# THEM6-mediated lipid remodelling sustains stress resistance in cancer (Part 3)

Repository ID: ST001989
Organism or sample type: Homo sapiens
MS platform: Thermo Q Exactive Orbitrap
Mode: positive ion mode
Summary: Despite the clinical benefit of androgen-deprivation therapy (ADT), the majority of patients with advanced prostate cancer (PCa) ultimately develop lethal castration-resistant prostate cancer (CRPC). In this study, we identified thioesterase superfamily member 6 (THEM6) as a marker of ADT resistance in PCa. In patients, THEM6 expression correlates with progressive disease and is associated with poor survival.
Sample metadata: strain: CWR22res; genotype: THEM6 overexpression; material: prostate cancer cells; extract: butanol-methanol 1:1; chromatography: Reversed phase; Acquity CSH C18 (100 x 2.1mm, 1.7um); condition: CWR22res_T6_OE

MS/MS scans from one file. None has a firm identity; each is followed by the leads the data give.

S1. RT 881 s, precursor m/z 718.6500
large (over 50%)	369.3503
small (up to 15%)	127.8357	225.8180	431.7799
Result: Probably CE 22:4, C49H80O2, as [M+NH4]+.
Fragment ions: 369.3503 C27H45+

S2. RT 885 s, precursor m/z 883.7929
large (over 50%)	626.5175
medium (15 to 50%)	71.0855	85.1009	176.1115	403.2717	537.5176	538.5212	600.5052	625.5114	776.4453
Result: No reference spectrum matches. No formula scored well.

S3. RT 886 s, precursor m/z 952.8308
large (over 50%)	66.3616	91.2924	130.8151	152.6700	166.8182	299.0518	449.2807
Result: Ion formula probably C61H110NO6+. Much of the strong signal is not assigned to this ion.

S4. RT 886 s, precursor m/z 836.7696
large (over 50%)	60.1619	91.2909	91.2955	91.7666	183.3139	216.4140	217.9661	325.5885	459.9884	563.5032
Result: Ion formula probably C52H102NO6+.

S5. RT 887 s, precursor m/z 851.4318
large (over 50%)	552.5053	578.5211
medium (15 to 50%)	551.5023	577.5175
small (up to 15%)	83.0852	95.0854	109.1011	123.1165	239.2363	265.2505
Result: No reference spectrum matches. No formula scored well.

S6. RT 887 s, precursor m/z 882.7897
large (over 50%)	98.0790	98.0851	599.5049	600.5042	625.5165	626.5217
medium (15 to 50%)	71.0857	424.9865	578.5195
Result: Ion formula probably C57H104NO5+. This ion alone may not settle the call.

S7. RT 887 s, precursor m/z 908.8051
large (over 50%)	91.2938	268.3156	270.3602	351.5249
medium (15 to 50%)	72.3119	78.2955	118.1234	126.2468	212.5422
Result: Ion formula probably C59H106NO5+. This ion alone may not settle the call.

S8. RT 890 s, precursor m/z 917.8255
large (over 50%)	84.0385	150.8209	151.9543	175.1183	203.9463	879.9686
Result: Ion formula probably C57H109N2O6+. This ion alone may not settle the call. Much of the strong signal is not assigned to this ion.

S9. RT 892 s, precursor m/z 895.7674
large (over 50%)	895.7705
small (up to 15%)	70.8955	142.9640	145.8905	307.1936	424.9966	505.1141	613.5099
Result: Ion formula probably C56H104NaO6+. This ion alone may not settle the call.

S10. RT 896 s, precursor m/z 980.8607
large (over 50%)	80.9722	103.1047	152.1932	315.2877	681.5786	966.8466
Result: Ion formula probably C63H114NO6+. Class: Glycerolipids.
Fragment ions: 315.2877 C19H39O3+ | 681.5786 C45H77O4+ | 966.8466 C62H112NO6+ loss of CH2

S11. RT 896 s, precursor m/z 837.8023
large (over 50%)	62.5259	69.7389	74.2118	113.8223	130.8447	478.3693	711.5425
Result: Ion formula probably C52H105N2O5+. This ion alone may not settle the call. Much of the strong signal is not assigned to this ion.

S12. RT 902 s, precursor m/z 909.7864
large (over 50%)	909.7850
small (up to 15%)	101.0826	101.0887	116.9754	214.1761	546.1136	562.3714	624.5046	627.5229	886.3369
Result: Ion formula C57H106NaO6+; adduct and structure open. This ion alone may not settle the call.

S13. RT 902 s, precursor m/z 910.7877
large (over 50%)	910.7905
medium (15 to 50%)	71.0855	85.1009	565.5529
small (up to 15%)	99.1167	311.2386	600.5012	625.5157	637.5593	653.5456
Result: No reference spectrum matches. No formula scored well.

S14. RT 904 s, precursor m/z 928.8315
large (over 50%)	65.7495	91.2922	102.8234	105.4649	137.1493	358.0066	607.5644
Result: Likely formula C59H106O6 ([M+NH4]+, ion C59H110NO6+). Much of the strong signal is not assigned to this ion.

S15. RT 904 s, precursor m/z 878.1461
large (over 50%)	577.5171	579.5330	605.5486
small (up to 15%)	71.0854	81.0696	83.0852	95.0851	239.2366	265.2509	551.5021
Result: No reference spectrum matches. No formula scored well.

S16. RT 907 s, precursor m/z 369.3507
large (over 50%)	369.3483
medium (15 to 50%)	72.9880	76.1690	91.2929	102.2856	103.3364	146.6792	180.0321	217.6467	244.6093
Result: Ion formula C27H45+; adduct and structure open. A better scan would help confirm this. Much of the strong signal is not assigned to this ion.

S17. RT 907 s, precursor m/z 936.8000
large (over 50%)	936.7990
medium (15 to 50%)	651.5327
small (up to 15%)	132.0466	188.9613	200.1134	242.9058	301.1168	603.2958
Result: Likely formula C60H102O6 ([M+NH4]+, ion C60H106NO6+).

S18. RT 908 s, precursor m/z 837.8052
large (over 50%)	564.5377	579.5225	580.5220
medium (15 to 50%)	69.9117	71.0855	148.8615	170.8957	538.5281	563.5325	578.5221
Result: Ion formula probably C53H106NO5+. The selected precursor is its M+1 isotope peak.

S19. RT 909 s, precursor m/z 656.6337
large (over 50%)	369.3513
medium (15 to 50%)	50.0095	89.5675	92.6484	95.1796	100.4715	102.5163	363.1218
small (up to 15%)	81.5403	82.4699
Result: Likely CCCCCCCCCCCCCCCCC(=O)OC1CCC2(C)C(=CCC3C2CCC2(C)C(C(C)CCCC(C)C)CCC32)C1 or a close isomer (C44H78O2, [M+NH4]+). Much of the strong signal is not assigned to this ion.

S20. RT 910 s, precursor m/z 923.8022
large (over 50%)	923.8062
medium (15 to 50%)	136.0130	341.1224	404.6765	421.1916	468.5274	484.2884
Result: Ion formula C58H108NaO6+; adduct and structure open. This ion alone may not settle the call.

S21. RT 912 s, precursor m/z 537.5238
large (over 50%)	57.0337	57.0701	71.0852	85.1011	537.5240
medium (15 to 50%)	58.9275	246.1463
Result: Ion formula probably C35H69O3+.
Fragment ions: 57.0337 C3H5O+ | 57.0701 C4H9+ | 71.0852 C5H11+ | 85.1011 C6H13+ | 537.5240 C35H69O3+ precursor

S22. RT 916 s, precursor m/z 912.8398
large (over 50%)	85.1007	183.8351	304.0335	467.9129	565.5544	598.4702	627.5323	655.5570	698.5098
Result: Ion formula probably C59H110NO5+. This ion alone may not settle the call.

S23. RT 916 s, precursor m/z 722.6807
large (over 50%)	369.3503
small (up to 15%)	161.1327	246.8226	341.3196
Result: A weak lead: CE 22:2, C49H84O2, [M+NH4]+.
Fragment ions: 161.1327 C12H17+ | 341.3196 C25H41+ | 369.3503 C27H45+

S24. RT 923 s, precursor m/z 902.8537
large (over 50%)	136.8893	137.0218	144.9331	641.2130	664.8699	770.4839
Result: Ion formula probably C58H112NO5+. This ion alone may not settle the call. Much of the strong signal is not assigned to this ion.

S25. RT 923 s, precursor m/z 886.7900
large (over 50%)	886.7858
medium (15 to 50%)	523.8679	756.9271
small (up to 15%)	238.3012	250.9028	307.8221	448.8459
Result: Ion formula probably C55H106NaO6+. The selected precursor is its M+1 isotope peak.

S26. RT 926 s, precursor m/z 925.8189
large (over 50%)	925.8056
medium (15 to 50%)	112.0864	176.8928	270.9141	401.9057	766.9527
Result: Ion formula C58H110NaO6+; adduct and structure open. This ion alone may not settle the call.

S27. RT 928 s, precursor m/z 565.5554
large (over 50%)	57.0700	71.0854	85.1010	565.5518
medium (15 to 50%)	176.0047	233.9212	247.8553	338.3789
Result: Ion formula probably C37H73O3+. Class: Glycerolipids.
Fragment ions: 57.0700 C4H9+ | 71.0854 C5H11+ | 85.1010 C6H13+ | 565.5518 C37H73O3+ precursor

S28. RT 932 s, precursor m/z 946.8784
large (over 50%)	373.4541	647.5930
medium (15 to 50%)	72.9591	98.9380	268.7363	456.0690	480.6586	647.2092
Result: Ion formula probably C60H116NO6+.

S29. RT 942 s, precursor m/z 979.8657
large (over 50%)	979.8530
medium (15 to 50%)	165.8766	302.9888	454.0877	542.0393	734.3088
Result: Ion formula C62H116NaO6+; adduct and structure open. This ion alone may not settle the call.

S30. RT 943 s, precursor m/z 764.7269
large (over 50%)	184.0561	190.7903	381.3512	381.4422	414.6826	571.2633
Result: Ion formula probably C52H94NO2+. Much of the strong signal is not assigned to this ion.
